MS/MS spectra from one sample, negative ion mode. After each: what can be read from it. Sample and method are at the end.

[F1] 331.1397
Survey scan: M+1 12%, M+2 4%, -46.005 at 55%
59.0139 100 C2H3O2-
69.2311 7
76.2029 9
87.0086 10 C3H3O3-
93.3608 8
94.4282 8
271.1198 10
307.5179 8
Result: Ion formula C15H23O8-; adduct and structure open. Confidence 0.99. RT 12.5 min. Collision energy 30.

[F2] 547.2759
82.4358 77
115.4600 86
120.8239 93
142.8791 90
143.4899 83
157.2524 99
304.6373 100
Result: Tentative composition C26H43O12-. This ion alone may not settle the call. Much of the strong signal is not assigned to this ion. The spectrum may be mixed. RT 12.7 min. Collision energy 30.

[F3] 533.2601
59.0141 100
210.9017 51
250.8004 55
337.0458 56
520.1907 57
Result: Tentative composition C25H41O12-. This ion alone may not settle the call. Much of the strong signal is not assigned to this ion. The spectrum may be mixed. RT 12.7 min. Collision energy 30.

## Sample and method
Organism or sample type: Caenorhabditis elegans
MS platform: Thermo Orbitrap ID-X Tribrid
Study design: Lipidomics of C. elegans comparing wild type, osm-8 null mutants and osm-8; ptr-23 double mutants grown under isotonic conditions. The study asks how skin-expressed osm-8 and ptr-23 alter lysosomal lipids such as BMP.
This injection: genotype: osm-8(dr170) ptr-23(dr180) double mutant; time: day 1 adult; method: negative mode lipidomics, C18; material: whole worms (day 1 adults); medium: NGM plates with OP50, 51 mM NaCl
Dataset: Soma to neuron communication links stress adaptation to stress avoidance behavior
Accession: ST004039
